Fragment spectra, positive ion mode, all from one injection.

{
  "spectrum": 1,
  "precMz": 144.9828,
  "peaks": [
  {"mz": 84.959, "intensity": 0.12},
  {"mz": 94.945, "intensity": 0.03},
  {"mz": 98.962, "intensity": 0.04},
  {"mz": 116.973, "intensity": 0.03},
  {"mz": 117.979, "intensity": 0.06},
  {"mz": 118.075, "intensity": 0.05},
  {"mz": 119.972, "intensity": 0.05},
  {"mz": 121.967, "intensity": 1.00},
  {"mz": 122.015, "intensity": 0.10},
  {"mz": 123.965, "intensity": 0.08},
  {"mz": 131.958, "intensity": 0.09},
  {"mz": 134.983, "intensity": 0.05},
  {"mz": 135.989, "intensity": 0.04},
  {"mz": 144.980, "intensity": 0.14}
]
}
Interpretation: Reads as inorganic or metal-containing ion. This scan alone may not settle the call. (p = 0.63). Eluted at 12.8 min.

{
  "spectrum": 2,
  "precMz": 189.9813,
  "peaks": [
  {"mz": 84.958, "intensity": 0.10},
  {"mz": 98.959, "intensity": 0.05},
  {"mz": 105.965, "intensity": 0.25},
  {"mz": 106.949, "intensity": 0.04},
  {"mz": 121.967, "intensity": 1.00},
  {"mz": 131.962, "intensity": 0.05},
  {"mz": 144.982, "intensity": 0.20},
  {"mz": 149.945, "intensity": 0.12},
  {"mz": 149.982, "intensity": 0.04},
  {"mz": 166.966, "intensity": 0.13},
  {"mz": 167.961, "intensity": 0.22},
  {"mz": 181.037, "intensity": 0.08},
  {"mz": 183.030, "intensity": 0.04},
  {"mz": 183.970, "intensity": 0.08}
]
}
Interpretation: Reads as inorganic or metal-containing ion. (p = 0.80). Eluted at 12.7 min.

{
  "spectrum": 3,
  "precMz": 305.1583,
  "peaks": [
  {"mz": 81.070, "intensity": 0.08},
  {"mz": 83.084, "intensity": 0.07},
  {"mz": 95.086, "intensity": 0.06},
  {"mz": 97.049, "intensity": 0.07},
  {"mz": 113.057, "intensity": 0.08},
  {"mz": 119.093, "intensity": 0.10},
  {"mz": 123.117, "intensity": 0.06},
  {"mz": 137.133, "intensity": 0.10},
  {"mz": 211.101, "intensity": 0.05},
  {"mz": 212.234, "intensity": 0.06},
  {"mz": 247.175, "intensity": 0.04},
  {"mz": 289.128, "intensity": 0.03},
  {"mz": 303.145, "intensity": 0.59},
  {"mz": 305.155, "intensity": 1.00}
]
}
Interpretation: Formula candidates: C14H25O7+ (52% of fragment height). Eluted at 8.9 min.

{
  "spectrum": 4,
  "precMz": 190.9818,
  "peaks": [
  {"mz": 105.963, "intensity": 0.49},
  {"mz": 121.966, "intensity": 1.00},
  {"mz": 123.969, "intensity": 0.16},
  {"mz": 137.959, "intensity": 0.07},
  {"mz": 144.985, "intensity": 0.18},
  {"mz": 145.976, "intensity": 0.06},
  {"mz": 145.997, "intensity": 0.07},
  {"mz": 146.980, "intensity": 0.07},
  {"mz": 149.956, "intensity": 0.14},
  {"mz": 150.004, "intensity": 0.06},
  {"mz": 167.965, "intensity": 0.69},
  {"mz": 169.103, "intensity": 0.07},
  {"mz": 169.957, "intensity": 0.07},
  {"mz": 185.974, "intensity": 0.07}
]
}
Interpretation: Reads as inorganic or metal-containing ion. (p = 0.80). Eluted at 12.7 min.

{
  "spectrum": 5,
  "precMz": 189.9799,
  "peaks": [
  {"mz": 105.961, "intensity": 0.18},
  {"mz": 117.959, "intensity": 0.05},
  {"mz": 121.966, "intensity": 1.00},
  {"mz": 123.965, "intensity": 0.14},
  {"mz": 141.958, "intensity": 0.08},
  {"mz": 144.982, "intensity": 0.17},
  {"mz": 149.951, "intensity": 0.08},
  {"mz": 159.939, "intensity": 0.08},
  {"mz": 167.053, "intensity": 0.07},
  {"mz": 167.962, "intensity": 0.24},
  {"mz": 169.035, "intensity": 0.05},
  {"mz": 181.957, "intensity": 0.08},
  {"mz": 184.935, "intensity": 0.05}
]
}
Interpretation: Reads as inorganic or metal-containing ion. (p = 0.80). Eluted at 11.2 min.

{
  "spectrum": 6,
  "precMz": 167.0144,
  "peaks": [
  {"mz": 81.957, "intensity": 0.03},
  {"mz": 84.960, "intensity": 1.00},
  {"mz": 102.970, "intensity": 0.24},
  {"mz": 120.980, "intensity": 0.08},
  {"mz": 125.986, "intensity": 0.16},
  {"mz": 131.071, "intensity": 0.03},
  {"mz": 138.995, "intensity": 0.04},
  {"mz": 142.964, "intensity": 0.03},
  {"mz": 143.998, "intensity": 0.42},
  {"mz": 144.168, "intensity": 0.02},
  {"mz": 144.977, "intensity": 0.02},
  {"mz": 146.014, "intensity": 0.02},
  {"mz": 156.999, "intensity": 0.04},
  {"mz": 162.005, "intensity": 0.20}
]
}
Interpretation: Reads as manganese adduct ion (MnC6H10NO+). (p = 0.63). Eluted at 12.7 min.

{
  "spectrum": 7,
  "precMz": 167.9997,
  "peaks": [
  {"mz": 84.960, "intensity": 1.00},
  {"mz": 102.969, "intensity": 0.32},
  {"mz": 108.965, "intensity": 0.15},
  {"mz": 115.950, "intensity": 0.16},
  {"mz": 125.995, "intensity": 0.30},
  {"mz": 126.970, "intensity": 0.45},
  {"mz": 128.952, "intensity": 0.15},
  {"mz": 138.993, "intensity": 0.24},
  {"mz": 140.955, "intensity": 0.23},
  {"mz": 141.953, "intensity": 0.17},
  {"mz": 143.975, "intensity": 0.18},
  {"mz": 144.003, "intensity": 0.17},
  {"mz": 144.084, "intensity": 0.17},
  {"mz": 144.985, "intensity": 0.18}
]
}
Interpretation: Reads as inorganic or metal-containing ion. This scan alone may not settle the call. (p = 0.72). Eluted at 10.6 min.

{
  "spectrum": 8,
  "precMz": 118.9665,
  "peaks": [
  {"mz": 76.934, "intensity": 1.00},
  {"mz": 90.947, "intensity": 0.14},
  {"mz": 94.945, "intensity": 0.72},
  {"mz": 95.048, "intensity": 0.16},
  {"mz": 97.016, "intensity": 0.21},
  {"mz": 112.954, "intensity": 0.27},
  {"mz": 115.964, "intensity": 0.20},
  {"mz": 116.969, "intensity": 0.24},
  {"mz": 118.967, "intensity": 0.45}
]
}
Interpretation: Reads as inorganic or metal-containing ion. (p = 0.80). Eluted at 12.7 min.

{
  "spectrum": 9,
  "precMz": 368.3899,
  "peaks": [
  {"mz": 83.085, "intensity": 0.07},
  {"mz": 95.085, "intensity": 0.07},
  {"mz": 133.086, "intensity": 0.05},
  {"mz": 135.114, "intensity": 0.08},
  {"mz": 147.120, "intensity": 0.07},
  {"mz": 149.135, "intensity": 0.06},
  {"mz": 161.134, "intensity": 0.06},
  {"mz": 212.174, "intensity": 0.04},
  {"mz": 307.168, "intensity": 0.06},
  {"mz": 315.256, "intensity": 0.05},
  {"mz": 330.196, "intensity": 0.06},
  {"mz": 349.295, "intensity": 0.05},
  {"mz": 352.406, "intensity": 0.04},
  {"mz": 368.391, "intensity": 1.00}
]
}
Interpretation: Unknown. Eluted at 8.8 min.

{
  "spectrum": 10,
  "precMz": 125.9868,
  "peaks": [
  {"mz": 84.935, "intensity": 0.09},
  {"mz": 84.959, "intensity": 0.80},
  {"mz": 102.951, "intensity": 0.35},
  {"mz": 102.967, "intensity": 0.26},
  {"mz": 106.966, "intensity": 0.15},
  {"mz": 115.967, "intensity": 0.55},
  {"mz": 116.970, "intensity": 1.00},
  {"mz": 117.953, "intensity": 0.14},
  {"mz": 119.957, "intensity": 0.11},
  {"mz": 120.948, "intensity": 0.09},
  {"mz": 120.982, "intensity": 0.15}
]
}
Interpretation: Reads as inorganic or metal-containing ion. (p = 0.80). Eluted at 12.7 min.

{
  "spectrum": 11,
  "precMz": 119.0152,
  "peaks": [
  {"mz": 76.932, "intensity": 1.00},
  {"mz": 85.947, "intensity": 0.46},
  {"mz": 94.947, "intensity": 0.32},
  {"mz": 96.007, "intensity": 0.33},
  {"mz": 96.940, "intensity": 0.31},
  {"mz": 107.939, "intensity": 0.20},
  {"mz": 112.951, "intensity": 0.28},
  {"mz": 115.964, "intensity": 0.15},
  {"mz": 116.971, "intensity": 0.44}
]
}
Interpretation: Reads as inorganic or metal-containing ion. (p = 0.80). Eluted at 12.8 min.

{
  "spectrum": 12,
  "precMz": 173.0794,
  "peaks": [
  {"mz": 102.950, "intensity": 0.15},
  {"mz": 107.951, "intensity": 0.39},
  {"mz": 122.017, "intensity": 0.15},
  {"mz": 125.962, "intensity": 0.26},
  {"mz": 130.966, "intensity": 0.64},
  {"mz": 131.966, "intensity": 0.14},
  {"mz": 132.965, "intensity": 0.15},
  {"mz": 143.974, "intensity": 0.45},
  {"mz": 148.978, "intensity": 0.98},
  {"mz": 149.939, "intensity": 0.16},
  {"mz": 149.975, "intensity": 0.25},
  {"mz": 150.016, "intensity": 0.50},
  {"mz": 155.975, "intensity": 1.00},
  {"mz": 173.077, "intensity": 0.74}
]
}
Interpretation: Best ion formula, uncertain: C6H14NaO4+. The call may need more than this one scan. Much of the strong signal is not assigned to this ion. Eluted at 10.6 min.

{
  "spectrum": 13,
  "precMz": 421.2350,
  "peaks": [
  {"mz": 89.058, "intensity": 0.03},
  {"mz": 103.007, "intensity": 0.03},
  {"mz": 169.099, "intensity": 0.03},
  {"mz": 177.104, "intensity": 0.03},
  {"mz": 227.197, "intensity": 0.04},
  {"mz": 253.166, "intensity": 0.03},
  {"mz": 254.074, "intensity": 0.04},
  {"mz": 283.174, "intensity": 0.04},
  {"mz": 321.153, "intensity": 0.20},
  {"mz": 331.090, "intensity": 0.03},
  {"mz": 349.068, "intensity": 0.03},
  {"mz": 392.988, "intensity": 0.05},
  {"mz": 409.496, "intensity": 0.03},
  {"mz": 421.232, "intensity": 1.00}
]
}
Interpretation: Composition C18H39NaO7P+; not identified further. This scan alone may not settle the call. Eluted at 11.7 min.

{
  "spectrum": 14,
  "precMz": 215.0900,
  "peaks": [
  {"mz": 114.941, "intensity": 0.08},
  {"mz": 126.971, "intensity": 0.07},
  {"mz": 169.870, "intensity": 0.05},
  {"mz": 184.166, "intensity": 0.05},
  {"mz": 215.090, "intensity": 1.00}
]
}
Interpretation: Best ion formula, uncertain: C14H15S+. This scan alone may not settle the call. Eluted at 11.7 min.

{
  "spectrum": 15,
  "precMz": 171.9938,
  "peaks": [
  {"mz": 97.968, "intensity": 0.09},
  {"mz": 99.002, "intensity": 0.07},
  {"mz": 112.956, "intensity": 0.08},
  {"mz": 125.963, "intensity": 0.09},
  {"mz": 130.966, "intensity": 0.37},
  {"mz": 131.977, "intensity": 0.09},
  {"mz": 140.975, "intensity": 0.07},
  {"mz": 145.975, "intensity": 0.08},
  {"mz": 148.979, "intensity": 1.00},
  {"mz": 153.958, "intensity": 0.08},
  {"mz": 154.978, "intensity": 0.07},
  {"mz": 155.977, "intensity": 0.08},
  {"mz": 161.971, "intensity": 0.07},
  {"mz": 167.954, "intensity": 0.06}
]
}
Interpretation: Reads as inorganic or metal-containing ion. This scan alone may not settle the call. (p = 0.77). Eluted at 13.0 min.

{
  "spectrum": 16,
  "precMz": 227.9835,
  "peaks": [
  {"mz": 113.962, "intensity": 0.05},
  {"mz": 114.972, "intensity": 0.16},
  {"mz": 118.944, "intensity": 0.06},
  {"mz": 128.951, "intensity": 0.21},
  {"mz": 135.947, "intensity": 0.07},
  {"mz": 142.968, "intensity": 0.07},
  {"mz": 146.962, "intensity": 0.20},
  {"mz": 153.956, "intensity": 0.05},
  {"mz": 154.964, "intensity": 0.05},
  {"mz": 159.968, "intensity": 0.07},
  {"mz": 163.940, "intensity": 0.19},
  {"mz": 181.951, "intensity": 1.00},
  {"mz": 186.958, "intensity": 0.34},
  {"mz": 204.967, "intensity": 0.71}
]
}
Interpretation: Reads as inorganic or metal-containing ion. (p = 0.80). Eluted at 13.0 min.

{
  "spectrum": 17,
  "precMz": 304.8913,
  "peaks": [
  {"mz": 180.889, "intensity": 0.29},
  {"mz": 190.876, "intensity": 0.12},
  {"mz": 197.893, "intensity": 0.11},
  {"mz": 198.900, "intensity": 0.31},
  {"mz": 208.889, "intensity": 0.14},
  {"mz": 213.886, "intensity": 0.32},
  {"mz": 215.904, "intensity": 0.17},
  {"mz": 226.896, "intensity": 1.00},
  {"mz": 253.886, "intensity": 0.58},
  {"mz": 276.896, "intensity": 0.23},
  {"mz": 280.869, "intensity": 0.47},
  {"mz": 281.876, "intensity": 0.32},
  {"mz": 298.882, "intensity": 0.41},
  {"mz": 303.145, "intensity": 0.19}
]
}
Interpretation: Reads as inorganic or metal-containing ion. (p = 0.80). Eluted at 13.0 min.

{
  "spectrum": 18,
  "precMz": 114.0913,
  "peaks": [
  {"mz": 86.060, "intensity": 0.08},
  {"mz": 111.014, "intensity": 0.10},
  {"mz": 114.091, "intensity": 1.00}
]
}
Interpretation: Best ion formula, uncertain: C6H12NO+. May be an in-source fragment. Eluted at 8.8 min.

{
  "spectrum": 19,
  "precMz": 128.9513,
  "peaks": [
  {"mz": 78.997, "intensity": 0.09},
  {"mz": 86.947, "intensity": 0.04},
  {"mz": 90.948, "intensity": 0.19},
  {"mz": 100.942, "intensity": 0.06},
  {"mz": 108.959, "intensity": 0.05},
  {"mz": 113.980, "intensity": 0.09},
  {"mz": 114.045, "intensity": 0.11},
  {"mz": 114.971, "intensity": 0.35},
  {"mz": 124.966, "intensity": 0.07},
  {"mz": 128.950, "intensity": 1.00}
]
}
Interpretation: Best ion formula, uncertain: C2H3Cl2O2+. This scan alone may not settle the call. Eluted at 12.9 min.

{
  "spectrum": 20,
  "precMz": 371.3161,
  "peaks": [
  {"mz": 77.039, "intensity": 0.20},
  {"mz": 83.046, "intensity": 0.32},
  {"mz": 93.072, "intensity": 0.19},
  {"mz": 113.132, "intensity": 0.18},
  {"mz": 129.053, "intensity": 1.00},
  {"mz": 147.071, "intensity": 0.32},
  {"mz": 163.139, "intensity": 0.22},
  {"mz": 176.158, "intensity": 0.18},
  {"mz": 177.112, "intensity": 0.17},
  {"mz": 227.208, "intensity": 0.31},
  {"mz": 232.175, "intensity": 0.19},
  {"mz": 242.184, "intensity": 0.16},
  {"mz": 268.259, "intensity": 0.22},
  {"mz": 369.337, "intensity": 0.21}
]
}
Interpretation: Best ion formula, uncertain: C22H43O4+. Much of the strong signal is not assigned to this ion. Eluted at 11.7 min.

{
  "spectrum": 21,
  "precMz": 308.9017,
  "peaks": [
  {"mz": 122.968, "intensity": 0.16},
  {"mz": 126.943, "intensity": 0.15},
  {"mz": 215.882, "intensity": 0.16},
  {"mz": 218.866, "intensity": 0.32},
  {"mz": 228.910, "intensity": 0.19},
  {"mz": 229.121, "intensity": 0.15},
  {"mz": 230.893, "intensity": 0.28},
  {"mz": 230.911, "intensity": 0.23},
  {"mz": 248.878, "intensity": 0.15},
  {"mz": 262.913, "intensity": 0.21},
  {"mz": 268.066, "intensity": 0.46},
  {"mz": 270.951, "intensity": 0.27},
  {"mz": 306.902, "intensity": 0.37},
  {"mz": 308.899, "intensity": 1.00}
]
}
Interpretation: Not annotated. Eluted at 10.1 min.

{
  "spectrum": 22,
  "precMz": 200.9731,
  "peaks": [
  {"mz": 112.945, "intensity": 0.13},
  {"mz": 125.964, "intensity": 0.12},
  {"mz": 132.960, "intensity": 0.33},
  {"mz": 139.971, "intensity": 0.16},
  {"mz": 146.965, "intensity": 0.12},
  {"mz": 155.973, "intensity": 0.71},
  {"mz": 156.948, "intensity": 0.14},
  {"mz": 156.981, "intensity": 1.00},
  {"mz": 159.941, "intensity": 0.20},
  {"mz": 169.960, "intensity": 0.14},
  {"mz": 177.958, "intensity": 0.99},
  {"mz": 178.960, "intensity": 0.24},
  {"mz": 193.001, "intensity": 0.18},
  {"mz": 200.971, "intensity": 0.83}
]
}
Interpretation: Reads as inorganic or metal-containing ion. (p = 0.80). Eluted at 12.3 min.

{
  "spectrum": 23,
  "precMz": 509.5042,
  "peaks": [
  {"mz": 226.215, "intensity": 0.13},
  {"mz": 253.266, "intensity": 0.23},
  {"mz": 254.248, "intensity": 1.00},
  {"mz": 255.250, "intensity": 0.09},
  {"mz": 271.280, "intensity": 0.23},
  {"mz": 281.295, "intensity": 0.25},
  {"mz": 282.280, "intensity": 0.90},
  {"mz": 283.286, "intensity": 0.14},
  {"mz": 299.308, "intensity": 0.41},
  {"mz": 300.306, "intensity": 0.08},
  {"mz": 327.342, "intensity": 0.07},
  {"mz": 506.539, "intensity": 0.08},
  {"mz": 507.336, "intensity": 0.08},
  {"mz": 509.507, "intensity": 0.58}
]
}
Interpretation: [M+H]+ of C32H64N2O2; a weak lead is N-[2-(tetradecanoylamino)ethyl]hexadecanamide, CCCCCCCCCCCCCCCC(=O)NCCNC(=O)CCCCCCCCCCCCC or something close to it. This scan alone may not settle the call. (p = 0.68). Eluted at 8.8 min.
Peaks:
- 509.507: C32H65N2O2+ precursor
- 282.280: C18H36NO+
- 281.295: C18H37N2+
- 254.248: C16H32NO+
- 226.215: C14H28NO+
Possible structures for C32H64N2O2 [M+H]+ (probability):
- N-[2-(tetradecanoylamino)ethyl]hexadecanamide, CCCCCCCCCCCCCCCC(=O)NCCNC(=O)CCCCCCCCCCCCC: 68%
- none of these: 32%

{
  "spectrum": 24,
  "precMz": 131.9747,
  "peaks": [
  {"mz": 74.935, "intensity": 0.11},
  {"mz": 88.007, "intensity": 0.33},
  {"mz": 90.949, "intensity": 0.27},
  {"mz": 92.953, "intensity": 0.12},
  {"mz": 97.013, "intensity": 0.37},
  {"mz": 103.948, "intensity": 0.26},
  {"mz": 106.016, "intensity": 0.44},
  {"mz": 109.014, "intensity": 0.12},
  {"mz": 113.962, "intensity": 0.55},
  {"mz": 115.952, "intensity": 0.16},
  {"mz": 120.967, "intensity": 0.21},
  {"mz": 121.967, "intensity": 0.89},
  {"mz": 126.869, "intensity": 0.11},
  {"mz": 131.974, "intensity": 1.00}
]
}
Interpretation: Reads as inorganic or metal-containing ion. This scan alone may not settle the call. (p = 0.78). Eluted at 12.6 min.

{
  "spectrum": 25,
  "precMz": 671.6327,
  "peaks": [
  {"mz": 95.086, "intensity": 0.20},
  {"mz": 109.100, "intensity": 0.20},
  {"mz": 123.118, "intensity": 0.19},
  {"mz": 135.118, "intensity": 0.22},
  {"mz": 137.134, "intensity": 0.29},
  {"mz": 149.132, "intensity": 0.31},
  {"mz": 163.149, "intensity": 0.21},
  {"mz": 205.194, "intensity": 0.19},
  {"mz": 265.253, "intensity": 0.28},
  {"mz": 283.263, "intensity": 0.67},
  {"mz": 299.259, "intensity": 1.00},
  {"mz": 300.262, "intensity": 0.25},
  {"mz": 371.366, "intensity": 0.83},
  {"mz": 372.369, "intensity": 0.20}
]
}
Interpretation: C45H83O3+; most likely C45H82O3 as [M+H]+. No structure assigned. (p = 0.74). Eluted at 8.9 min.
Peaks:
- 371.366: C27H47+
- 299.259: C18H35O3+
- 283.263: C18H35O2+
- 265.253: C18H33O+
- 205.194: C15H25+
- 163.149: C12H19+
- 149.132: C11H17+
- 135.118: C10H15+
- 95.086: C7H11+

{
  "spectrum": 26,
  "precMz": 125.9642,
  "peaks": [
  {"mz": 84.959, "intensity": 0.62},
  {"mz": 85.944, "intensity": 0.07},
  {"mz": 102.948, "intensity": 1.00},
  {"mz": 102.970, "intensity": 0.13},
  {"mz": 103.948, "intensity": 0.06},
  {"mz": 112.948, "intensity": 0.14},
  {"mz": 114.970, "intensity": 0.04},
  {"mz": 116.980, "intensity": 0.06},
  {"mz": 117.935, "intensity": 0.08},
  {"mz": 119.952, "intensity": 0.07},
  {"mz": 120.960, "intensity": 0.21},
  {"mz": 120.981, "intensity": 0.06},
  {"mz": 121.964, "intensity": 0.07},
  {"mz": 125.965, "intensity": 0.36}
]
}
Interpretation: Reads as inorganic or metal-containing ion. (p = 0.80). Eluted at 10.5 min.

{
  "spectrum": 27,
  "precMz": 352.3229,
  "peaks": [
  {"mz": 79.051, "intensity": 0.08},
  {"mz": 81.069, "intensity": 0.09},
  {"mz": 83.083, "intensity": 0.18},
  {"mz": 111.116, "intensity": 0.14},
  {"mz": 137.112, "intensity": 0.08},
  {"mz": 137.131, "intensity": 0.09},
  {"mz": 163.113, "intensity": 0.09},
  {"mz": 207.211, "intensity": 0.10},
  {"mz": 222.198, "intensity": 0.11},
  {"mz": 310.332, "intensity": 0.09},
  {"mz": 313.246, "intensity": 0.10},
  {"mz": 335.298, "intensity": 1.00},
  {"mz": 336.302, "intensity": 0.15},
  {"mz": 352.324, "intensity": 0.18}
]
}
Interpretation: Mass differences fit NH3 to 335.298. Eluted at 11.9 min.

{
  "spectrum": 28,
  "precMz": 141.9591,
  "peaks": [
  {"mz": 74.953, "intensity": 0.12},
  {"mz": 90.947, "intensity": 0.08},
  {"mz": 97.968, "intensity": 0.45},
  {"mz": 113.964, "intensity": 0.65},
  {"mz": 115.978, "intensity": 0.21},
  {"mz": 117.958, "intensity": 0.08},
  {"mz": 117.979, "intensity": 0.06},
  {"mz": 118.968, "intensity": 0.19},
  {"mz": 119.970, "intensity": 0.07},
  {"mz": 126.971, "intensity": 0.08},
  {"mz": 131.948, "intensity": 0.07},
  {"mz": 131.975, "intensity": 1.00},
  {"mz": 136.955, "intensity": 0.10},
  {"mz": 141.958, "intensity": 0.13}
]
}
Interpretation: Reads as inorganic or metal-containing ion. (p = 0.80). Eluted at 12.6 min.

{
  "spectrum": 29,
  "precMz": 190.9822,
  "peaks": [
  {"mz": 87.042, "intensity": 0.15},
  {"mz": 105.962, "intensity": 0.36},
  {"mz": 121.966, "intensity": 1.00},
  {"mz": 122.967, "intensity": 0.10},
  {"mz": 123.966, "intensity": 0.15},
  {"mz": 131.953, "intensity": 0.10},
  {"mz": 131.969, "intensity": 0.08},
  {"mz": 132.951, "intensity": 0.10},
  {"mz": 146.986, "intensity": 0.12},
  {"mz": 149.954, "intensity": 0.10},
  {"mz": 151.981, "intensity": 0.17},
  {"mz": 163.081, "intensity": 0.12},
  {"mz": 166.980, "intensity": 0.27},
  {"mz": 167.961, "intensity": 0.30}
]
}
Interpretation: Reads as inorganic or metal-containing ion. (p = 0.80). Eluted at 11.1 min.

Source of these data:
Instrument: maXis
Method: RP C18 LC-MS/MS positive, maXis qTOF
Run type: blank
Project: AMG 500 antibiotics 09222016
MassIVE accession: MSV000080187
